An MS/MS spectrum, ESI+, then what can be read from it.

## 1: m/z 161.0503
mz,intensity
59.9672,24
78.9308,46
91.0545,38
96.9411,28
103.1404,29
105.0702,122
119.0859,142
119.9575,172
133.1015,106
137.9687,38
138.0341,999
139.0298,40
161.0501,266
Unassigned. It comes off at 267 s.

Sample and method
Sample origin: Rattus
Instrument: Q Exactive
Preparation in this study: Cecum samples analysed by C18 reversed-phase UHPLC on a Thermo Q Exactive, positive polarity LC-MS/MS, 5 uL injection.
Material: cecum
Method: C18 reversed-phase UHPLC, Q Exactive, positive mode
Project: SEED - Rat Cecum
